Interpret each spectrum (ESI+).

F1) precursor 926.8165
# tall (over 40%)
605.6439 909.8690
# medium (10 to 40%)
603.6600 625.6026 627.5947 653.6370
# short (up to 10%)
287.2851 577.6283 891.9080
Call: Ion formula C59H108NO6+; adduct and structure open. This scan alone may not settle the call. tR 1686 s.

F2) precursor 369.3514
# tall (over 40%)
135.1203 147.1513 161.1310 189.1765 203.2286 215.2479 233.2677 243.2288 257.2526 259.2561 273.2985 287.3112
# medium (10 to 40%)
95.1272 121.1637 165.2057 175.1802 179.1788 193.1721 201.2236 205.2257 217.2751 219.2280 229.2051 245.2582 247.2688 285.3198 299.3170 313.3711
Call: Ion formula C27H45+; adduct and structure open. This scan alone may not settle the call. Much of the strong signal is not assigned to this ion. tR 1702 s.

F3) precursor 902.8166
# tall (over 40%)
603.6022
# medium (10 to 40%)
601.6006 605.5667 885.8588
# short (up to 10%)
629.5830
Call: Best ion formula, uncertain: C57H108NO6+. This scan alone may not settle the call. tR 1698 s.

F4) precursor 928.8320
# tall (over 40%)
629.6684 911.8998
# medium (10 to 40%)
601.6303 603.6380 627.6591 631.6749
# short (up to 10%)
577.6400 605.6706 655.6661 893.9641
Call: Ion formula C59H110NO6+; adduct and structure open. This scan alone may not settle the call. tR 1699 s.

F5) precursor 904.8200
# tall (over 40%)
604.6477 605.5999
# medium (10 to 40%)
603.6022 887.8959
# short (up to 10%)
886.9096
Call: Best ion formula, uncertain: C57H108NO6+. The selected precursor is its M+2 isotope peak. tR 1692 s.

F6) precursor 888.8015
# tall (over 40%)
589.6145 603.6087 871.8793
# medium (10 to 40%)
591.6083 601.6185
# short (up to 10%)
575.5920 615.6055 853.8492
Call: Best ion formula, uncertain: C56H106NO6+. tR 1678 s.
Peak formulas, by exact mass: 603.6087 C41H79O2+ | 591.6083 C40H79O2+

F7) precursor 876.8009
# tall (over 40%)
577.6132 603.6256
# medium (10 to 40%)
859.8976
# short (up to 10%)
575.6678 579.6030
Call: Ion formula C55H106NO6+; adduct and structure open. This scan alone may not settle the call. tR 1698 s.

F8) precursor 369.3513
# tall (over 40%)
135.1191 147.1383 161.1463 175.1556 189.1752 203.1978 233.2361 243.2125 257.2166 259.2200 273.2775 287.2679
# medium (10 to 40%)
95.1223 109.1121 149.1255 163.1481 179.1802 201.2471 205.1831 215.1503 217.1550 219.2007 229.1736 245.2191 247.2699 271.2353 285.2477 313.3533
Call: By mass alone: 163.1481 C12H19+, 147.1383 C8H19O2+. No confident formula. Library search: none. tR 1693 s.

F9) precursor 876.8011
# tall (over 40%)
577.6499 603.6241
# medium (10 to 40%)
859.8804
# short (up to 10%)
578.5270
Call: Ion formula C55H106NO6+; adduct and structure open. This scan alone may not settle the call. tR 1688 s.

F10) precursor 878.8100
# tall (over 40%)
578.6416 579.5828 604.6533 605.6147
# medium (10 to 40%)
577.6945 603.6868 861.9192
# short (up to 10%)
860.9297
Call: Best ion formula, uncertain: C55H106NO6+. The selected precursor is its M+2 isotope peak. tR 1690 s.

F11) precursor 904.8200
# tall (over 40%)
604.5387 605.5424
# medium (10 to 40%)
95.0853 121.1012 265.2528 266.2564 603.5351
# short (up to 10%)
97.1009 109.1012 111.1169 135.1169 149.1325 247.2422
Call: Best ion formula, uncertain: C57H108NO6+. The selected precursor is its M+2 isotope peak. tR 1692 s.

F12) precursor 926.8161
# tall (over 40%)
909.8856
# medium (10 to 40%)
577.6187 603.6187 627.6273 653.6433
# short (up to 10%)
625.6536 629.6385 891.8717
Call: Best ion formula, uncertain: C59H108NO6+. Much of the strong signal is not assigned to this ion. tR 1678 s.

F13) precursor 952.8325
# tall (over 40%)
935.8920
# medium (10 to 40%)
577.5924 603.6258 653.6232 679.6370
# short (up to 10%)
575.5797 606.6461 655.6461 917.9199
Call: Best ion formula, uncertain: C61H110NO6+. Much of the strong signal is not assigned to this ion. tR 1679 s.

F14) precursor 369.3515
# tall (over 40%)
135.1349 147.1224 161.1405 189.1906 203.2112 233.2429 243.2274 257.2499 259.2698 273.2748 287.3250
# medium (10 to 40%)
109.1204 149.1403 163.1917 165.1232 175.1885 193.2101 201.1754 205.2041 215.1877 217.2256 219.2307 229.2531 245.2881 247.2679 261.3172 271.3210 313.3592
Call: Best ion formula, uncertain: C27H45+. This scan alone may not settle the call. Much of the strong signal is not assigned to this ion. tR 1684 s.

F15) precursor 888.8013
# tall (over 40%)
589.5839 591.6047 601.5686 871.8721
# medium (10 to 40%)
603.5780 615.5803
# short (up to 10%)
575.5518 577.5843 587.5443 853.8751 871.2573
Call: Best ion formula, uncertain: C56H106NO6+. tR 1686 s.

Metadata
Species: Homo sapiens
Mass spectrometer: LTQ Velos ETD
Clinical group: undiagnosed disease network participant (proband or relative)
Material: blood plasma
Method: LC-MS/MS lipidomics positive mode
Data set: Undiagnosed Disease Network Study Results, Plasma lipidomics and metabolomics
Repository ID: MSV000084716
